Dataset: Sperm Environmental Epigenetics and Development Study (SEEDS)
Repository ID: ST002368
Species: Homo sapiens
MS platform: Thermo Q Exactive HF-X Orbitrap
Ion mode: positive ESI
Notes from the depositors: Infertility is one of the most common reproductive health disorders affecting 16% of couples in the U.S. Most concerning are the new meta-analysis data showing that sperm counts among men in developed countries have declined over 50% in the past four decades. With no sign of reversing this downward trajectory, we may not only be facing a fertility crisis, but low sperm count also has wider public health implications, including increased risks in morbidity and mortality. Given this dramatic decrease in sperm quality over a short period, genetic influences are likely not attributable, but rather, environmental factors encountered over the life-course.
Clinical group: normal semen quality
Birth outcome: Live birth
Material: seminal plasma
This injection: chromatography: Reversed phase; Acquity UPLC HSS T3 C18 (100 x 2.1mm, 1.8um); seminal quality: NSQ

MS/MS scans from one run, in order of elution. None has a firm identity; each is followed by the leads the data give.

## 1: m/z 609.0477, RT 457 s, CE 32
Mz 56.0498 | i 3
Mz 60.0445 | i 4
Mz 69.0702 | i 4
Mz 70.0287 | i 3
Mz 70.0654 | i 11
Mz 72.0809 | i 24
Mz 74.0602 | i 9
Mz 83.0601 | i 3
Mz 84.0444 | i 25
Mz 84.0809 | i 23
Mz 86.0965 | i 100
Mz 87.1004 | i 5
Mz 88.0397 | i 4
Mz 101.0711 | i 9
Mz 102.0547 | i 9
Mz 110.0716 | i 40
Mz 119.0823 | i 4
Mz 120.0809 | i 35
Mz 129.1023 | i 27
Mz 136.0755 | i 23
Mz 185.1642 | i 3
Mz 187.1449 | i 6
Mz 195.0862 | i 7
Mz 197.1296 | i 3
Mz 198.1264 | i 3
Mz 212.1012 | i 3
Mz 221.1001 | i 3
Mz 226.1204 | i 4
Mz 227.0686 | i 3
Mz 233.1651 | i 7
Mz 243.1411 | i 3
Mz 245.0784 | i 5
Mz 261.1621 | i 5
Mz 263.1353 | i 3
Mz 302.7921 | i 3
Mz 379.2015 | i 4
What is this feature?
By mass alone: 136.0755 C8H10NO+, 129.1023 C6H13N2O+, 120.0809 C8H10N+, 110.0716 C5H8N3+, 102.0547 C4H8NO2+, 101.0711 C4H9N2O+, 86.0965 C5H12N+, 84.0809 C5H10N+, 84.0444 C4H6NO+, 74.0602 C3H8NO+, 72.0809 C4H10N+, 70.0654 C4H8N+. Often a marker: 136.0755 (tyrosine immonium), 120.0809 (phenylalanine immonium), 110.0716 (histidine immonium); isomers are possible. Candidate ion formulas, none certain: C15H23N4O18P2+ (94% of fragment height). The spectrum may be mixed.

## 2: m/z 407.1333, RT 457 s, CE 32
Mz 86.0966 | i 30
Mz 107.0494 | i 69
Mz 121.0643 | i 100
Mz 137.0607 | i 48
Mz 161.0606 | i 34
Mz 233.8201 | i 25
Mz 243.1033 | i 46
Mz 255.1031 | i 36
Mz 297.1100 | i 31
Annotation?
By mass alone: 107.0494 C7H7O+, 86.0966 C5H12N+. Often a marker: 86.0966 (leucine or isoleucine immonium); isomers are possible.

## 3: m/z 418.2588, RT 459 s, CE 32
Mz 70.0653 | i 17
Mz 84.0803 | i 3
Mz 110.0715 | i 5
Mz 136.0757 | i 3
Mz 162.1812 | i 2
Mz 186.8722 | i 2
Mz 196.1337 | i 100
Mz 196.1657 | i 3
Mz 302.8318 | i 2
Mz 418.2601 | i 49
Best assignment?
By mass alone: 70.0653 C4H8N+. Often a marker: 70.0653 (proline immonium); isomers are possible.

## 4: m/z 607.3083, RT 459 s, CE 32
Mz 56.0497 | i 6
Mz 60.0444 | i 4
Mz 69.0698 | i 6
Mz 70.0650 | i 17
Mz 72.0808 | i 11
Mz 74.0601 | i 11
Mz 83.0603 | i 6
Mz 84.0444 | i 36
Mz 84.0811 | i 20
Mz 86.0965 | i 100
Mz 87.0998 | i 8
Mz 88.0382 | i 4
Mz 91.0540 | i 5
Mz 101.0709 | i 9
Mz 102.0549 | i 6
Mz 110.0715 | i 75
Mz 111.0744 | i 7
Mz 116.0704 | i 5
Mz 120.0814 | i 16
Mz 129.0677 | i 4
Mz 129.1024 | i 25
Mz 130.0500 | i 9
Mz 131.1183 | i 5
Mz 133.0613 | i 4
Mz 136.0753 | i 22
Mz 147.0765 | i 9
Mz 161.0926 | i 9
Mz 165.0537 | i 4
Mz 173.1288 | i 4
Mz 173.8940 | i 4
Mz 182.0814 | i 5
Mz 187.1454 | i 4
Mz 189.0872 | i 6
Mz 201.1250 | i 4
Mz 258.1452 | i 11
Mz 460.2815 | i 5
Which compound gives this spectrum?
By mass alone: 161.0926 C6H13N2O3+, 147.0765 C5H11N2O3+, 130.0500 C5H8NO3+, 129.1024 C6H13N2O+, 120.0814 C8H10N+, 110.0715 C5H8N3+, 102.0549 C4H8NO2+, 101.0709 C4H9N2O+, 91.0540 C7H7+, 86.0965 C5H12N+, 84.0811 C5H10N+, 84.0444 C4H6NO+, 83.0603 C4H7N2+, 74.0601 C3H8NO+, 72.0808 C4H10N+, 70.0650 C4H8N+, 69.0698 C5H9+, 56.0497 C3H6N+. Often a marker: 120.0814 (phenylalanine immonium), 110.0715 (histidine immonium), 86.0965 (leucine or isoleucine immonium); isomers are possible. Candidate ion formulas, none certain: C28H43N6O9+ (93% of fragment height). The spectrum may be mixed.

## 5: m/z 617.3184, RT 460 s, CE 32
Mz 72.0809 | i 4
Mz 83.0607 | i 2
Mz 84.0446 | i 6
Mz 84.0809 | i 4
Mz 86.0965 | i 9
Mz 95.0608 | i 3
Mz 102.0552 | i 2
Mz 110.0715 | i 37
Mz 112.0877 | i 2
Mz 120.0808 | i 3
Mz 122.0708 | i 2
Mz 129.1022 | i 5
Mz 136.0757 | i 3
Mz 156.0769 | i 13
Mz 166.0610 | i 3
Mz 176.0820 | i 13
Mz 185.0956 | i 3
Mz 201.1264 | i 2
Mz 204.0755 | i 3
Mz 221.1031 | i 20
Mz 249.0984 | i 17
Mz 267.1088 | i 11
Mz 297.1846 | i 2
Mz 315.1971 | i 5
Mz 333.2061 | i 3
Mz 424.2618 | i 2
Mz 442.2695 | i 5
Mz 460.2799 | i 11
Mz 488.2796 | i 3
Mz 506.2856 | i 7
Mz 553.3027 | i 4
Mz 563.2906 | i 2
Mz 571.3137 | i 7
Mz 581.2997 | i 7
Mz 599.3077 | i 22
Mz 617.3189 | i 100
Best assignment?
Precursor loses H2O to 599.3077, CH2O2 to 571.3137, CH2O2 + H2O to 553.3027. Candidate ion formulas, none certain: C31H45N4O9+ (96% of fragment height). If right, neutral C31H44N4O9, [M+H]+. If C31H45N4O9+: fragments: 599.3077 C31H43N4O8+, 581.2997 C31H41N4O7+, 571.3137 C30H43N4O7+, 553.3027 C30H41N4O6+, 506.2856 C26H40N3O7+, 460.2799 C25H38N3O5+, 442.2695 C25H36N3O4+, 333.2061 C20H29O4+, 297.1846 C20H25O2+, 267.1088 C11H15N4O4+, 249.0984 C11H13N4O3+, 185.0956 C13H13O+, 176.0820 C9H10N3O+, 166.0610 C7H8N3O2+, 156.0769 C6H10N3O2+, 136.0757 C8H10NO+, 129.1022 C6H13N2O+, 122.0708 C6H8N3+, 120.0808 C8H10N+, 112.0877 C5H10N3+, 110.0715 C5H8N3+, 102.0552 C4H8NO2+, 95.0608 C5H7N2+, 86.0965 C5H12N+, 84.0809 C5H10N+, 84.0446 C4H6NO+, 83.0607 C4H7N2+, 72.0809 C4H10N+.

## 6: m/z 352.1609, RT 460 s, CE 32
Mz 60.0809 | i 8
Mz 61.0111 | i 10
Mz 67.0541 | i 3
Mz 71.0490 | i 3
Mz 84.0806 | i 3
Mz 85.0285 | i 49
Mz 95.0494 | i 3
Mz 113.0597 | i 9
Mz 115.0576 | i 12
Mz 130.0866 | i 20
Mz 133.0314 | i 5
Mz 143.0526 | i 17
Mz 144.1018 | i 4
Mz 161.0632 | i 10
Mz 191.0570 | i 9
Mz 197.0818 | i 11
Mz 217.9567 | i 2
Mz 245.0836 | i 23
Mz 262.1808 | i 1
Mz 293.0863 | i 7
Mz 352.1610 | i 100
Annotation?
By mass alone: 144.1018 C7H14NO2+, 130.0866 C6H12NO2+, 113.0597 C6H9O2+, 95.0494 C6H7O+, 85.0285 C4H5O2+, 84.0806 C5H10N+, 71.0490 C4H7O+, 67.0541 C5H7+, 60.0809 C3H10N+. Often a marker: 85.0285 (the acylcarnitine marker); isomers are possible.

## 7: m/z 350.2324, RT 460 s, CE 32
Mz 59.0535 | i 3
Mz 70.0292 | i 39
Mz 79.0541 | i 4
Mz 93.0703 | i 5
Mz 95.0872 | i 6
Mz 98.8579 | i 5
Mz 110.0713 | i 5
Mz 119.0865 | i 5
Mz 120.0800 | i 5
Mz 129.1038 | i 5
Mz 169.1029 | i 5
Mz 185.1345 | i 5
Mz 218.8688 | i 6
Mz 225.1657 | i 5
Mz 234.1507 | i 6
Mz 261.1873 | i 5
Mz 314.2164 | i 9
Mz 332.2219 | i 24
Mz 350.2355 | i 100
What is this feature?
Precursor loses H2O to 332.2219. Candidate ion formulas, none certain: C20H32NO4+ (32% of fragment height). If C20H32NO4+: assigned ions: 332.2219 C20H30NO3+, 120.0800 C8H10N+, 119.0865 C9H11+, 93.0703 C7H9+, 79.0541 C6H7+, 70.0292 C3H4NO+.

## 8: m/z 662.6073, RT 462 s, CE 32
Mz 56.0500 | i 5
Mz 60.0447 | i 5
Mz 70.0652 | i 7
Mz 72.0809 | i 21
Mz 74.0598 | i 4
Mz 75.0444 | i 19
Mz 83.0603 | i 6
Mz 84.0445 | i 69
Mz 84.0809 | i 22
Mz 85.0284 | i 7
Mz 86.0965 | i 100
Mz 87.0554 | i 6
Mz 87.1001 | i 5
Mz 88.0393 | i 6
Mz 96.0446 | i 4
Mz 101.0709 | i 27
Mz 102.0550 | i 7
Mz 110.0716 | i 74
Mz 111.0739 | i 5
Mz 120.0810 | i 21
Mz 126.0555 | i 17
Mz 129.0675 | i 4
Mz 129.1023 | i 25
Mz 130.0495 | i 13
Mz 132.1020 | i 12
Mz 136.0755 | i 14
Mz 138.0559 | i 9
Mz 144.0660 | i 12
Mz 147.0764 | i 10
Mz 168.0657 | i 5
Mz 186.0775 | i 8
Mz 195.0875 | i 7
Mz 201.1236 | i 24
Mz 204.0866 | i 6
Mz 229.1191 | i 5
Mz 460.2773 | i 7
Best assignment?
By mass alone: 147.0764 C5H11N2O3+, 144.0660 C6H10NO3+, 136.0755 C8H10NO+, 132.1020 C6H14NO2+, 130.0495 C5H8NO3+, 129.1023 C6H13N2O+, 126.0555 C6H8NO2+, 120.0810 C8H10N+, 110.0716 C5H8N3+, 102.0550 C4H8NO2+, 101.0709 C4H9N2O+, 88.0393 C3H6NO2+, 87.0554 C3H7N2O+, 86.0965 C5H12N+, 85.0284 C4H5O2+, 84.0809 C5H10N+, 84.0445 C4H6NO+, 83.0603 C4H7N2+, 75.0444 C3H7O2+, 72.0809 C4H10N+, 70.0652 C4H8N+, 60.0447 C2H6NO+. Often a marker: 120.0810 (phenylalanine immonium), 110.0716 (histidine immonium), 86.0965 (leucine or isoleucine immonium); isomers are possible. The spectrum may be mixed.

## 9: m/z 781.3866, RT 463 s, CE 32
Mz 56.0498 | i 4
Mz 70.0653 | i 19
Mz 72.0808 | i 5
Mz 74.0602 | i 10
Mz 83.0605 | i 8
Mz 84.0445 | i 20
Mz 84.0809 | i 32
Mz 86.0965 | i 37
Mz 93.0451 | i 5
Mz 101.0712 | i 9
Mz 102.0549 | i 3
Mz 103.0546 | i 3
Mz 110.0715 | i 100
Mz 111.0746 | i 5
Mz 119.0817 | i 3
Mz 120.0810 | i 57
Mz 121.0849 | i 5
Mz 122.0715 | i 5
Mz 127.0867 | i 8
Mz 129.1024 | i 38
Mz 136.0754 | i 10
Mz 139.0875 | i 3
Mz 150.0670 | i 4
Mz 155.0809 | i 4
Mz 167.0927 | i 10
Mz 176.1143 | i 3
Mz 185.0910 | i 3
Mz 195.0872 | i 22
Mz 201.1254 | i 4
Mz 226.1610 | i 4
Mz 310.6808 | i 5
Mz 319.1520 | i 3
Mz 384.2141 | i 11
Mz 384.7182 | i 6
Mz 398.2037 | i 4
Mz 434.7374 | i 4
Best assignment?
By mass alone: 167.0927 C7H11N4O+, 136.0754 C8H10NO+, 129.1024 C6H13N2O+, 127.0867 C6H11N2O+, 122.0715 C6H8N3+, 120.0810 C8H10N+, 110.0715 C5H8N3+, 101.0712 C4H9N2O+, 86.0965 C5H12N+, 84.0809 C5H10N+, 84.0445 C4H6NO+, 83.0605 C4H7N2+, 74.0602 C3H8NO+, 72.0808 C4H10N+, 70.0653 C4H8N+. Often a marker: 120.0810 (phenylalanine immonium), 110.0715 (histidine immonium), 86.0965 (leucine or isoleucine immonium); isomers are possible. The spectrum may be mixed.

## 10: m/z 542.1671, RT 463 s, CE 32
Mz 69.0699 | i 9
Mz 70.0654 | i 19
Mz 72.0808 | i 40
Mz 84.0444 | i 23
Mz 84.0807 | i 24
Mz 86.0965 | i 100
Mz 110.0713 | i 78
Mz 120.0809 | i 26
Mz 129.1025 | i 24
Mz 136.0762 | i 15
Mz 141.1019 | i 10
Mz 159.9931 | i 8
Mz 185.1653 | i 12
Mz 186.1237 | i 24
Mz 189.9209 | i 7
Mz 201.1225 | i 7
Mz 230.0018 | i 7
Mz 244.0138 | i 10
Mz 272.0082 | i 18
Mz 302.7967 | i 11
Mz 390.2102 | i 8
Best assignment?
By mass alone: 136.0762 C8H10NO+, 129.1025 C6H13N2O+, 120.0809 C8H10N+, 110.0713 C5H8N3+, 86.0965 C5H12N+, 84.0807 C5H10N+, 84.0444 C4H6NO+, 72.0808 C4H10N+, 70.0654 C4H8N+, 69.0699 C5H9+. Often a marker: 120.0809 (phenylalanine immonium), 110.0713 (histidine immonium), 86.0965 (leucine or isoleucine immonium); isomers are possible. The spectrum may be mixed.

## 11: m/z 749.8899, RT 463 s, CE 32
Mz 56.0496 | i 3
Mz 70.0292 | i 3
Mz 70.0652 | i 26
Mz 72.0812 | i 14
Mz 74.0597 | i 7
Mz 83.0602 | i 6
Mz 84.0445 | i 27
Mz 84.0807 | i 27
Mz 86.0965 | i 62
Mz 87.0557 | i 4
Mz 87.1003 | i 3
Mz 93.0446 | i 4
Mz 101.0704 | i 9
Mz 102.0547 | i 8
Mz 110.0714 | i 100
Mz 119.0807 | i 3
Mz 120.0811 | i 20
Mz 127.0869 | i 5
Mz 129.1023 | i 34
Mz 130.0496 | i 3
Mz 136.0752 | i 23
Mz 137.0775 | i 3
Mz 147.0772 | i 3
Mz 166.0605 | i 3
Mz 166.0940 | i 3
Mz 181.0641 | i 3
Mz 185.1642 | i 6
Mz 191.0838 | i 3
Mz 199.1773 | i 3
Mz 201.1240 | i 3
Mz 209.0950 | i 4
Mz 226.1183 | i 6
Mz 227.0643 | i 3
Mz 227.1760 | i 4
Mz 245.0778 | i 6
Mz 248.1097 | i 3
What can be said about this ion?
By mass alone: 129.1023 C6H13N2O+, 120.0811 C8H10N+, 110.0714 C5H8N3+, 102.0547 C4H8NO2+, 86.0965 C5H12N+, 84.0807 C5H10N+, 84.0445 C4H6NO+, 83.0602 C4H7N2+, 74.0597 C3H8NO+, 72.0812 C4H10N+, 70.0652 C4H8N+. Often a marker: 120.0811 (phenylalanine immonium), 110.0714 (histidine immonium), 86.0965 (leucine or isoleucine immonium); isomers are possible. The spectrum may be mixed.

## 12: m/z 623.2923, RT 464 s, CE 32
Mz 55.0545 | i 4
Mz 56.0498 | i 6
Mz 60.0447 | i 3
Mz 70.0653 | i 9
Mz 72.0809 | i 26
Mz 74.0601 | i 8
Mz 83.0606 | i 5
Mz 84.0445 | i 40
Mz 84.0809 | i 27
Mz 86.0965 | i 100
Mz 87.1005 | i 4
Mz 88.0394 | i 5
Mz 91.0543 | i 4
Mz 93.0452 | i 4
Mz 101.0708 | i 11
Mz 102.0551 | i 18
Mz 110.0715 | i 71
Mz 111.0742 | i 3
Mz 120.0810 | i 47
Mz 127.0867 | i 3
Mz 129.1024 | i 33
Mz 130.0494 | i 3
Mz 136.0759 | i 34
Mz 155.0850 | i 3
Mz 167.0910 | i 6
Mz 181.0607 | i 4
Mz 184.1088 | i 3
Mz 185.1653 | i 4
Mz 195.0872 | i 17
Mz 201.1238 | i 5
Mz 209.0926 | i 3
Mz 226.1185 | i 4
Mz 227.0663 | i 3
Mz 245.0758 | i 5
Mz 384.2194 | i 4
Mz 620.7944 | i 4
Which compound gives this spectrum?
By mass alone: 136.0759 C8H10NO+, 129.1024 C6H13N2O+, 120.0810 C8H10N+, 110.0715 C5H8N3+, 102.0551 C4H8NO2+, 101.0708 C4H9N2O+, 88.0394 C3H6NO2+, 86.0965 C5H12N+, 84.0809 C5H10N+, 84.0445 C4H6NO+, 74.0601 C3H8NO+, 72.0809 C4H10N+, 70.0653 C4H8N+, 56.0498 C3H6N+. Often a marker: 136.0759 (tyrosine immonium), 120.0810 (phenylalanine immonium), 110.0715 (histidine immonium); isomers are possible. Candidate ion formulas, none certain: C29H43N4O11+ (98% of fragment height). The spectrum may be mixed.

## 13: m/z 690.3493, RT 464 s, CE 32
Mz 56.0500 | i 5 | annotation C3H6N+
Mz 70.0652 | i 7 | annotation C4H8N+
Mz 72.0810 | i 24 | annotation C4H10N+
Mz 83.0603 | i 8 | annotation C4H7N2+
Mz 84.0446 | i 34 | annotation C4H6NO+
Mz 84.0808 | i 40 | annotation C5H10N+
Mz 86.0965 | i 100 | annotation C5H12N+
Mz 87.0553 | i 8 | annotation C3H7N2O+
Mz 101.0711 | i 13 | annotation C4H9N2O+
Mz 102.0551 | i 21 | annotation C4H8NO2+
Mz 110.0715 | i 54 | annotation C5H8N3+
Mz 120.0812 | i 22 | annotation C8H10N+
Mz 129.0673 | i 6
Mz 129.1022 | i 48 | annotation C6H13N2O+
Mz 130.0502 | i 7 | annotation C5H8NO3+
Mz 136.0757 | i 47 | annotation C8H10NO+
Mz 147.0763 | i 6 | annotation C5H11N2O3+
Mz 181.0598 | i 5
Mz 185.1654 | i 6 | annotation C10H21N2O+
Mz 198.0880 | i 9 | annotation C8H12N3O3+
Mz 201.1232 | i 7 | annotation C9H17N2O3+
Mz 208.1084 | i 6 | annotation C10H14N3O2+
Mz 212.0955 | i 5 | annotation C7H18NO4S+
Mz 221.1034 | i 5 | annotation C10H13N4O2+
Mz 226.0789 | i 23
Mz 226.1250 | i 5
Mz 227.0684 | i 10
Mz 235.1452 | i 6 | annotation C13H19N2O2+
Mz 266.1242 | i 8
Mz 302.7726 | i 5
Mz 355.1239 | i 8
Mz 356.1143 | i 16
Mz 441.1938 | i 5
Mz 468.2042 | i 5
Mz 469.1973 | i 13 | annotation C17H33N4O9S+
Mz 690.3480 | i 10 | annotation C29H52N7O10S+ (precursor)
Best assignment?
Best ion formula, uncertain: C29H52N7O10S+. This spectrum alone may not be enough to confirm it. The spectrum may be mixed.

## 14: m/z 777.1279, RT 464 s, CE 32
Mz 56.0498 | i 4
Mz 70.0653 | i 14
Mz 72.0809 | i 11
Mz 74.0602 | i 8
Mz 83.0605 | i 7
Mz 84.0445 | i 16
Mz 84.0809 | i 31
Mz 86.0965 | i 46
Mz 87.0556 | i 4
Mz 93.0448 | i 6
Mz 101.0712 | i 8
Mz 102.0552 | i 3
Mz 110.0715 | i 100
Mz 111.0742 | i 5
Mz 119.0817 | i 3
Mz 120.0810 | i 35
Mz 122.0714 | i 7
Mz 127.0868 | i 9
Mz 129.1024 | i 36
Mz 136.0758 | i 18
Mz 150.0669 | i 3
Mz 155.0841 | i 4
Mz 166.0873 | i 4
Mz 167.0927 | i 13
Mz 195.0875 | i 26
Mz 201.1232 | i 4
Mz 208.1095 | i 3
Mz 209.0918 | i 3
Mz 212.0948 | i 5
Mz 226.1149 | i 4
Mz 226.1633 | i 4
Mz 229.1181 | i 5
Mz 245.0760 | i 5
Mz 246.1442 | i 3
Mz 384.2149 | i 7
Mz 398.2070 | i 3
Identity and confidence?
By mass alone: 167.0927 C7H11N4O+, 136.0758 C8H10NO+, 129.1024 C6H13N2O+, 127.0868 C6H11N2O+, 122.0714 C6H8N3+, 120.0810 C8H10N+, 110.0715 C5H8N3+, 101.0712 C4H9N2O+, 93.0448 C5H5N2+, 86.0965 C5H12N+, 84.0809 C5H10N+, 84.0445 C4H6NO+, 83.0605 C4H7N2+, 74.0602 C3H8NO+, 72.0809 C4H10N+, 70.0653 C4H8N+. Often a marker: 136.0758 (tyrosine immonium), 120.0810 (phenylalanine immonium), 110.0715 (histidine immonium); isomers are possible. The spectrum may be mixed.

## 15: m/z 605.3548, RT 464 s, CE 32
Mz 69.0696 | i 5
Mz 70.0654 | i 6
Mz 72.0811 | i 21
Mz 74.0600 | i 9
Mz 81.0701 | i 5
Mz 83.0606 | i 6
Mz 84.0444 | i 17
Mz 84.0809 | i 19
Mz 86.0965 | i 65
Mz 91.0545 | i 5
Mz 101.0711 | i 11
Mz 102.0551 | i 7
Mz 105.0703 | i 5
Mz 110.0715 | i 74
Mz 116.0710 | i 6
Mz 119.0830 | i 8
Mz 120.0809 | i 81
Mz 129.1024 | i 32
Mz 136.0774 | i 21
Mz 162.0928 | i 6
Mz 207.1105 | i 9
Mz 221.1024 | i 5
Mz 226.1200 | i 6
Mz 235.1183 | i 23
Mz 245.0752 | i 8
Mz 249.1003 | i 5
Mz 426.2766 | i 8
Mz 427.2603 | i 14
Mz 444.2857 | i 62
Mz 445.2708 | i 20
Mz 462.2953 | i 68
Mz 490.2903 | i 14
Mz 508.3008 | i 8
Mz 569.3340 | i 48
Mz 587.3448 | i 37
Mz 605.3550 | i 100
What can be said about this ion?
Precursor loses H2O to 587.3448, 2 H2O to 569.3340. Candidate ion formulas, none certain: C31H49N4O8+ (93% of fragment height). If right, neutral C31H48N4O8, [M+H]+. If C31H49N4O8+: fragments: 587.3448 C31H47N4O7+, 569.3340 C31H45N4O6+, 508.3008 C26H42N3O7+, 490.2903 C26H40N3O6+, 462.2953 C25H40N3O5+, 445.2708 C25H37N2O5+, 444.2857 C25H38N3O4+, 427.2603 C25H35N2O4+, 426.2766 C25H36N3O3+, 221.1024 C9H17O6+, 129.1024 C6H13N2O+, 120.0809 C8H10N+, 116.0710 C5H10NO2+, 110.0715 C5H8N3+, 105.0703 C8H9+, 102.0551 C4H8NO2+, 101.0711 C4H9N2O+, 91.0545 C7H7+, 86.0965 C5H12N+, 84.0809 C5H10N+, 84.0444 C4H6NO+, 83.0606 C4H7N2+, 81.0701 C6H9+, 74.0600 C3H8NO+, 72.0811 C4H10N+, 70.0654 C4H8N+, 69.0696 C5H9+. The spectrum may be mixed.

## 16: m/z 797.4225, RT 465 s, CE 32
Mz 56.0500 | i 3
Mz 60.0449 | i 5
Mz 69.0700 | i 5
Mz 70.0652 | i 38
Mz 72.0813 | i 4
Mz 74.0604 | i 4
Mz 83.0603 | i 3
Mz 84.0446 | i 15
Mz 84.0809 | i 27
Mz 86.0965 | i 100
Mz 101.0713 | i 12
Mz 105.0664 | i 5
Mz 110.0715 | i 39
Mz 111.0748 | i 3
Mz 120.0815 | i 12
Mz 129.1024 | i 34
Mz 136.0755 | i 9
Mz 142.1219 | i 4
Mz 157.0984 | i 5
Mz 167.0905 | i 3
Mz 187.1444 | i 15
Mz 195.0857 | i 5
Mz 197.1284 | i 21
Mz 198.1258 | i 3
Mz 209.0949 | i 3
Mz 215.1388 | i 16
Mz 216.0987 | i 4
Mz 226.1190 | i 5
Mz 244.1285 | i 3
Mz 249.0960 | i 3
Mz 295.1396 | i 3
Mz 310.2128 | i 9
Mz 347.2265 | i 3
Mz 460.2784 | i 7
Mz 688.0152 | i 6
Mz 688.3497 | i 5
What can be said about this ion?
By mass alone: 136.0755 C8H10NO+, 129.1024 C6H13N2O+, 110.0715 C5H8N3+, 105.0664 C3H9N2O2+, 101.0713 C4H9N2O+, 86.0965 C5H12N+, 84.0809 C5H10N+, 84.0446 C4H6NO+, 70.0652 C4H8N+, 69.0700 C5H9+. Often a marker: 110.0715 (histidine immonium), 86.0965 (leucine or isoleucine immonium), 84.0809 (lysine or pipecolate immonium); isomers are possible.
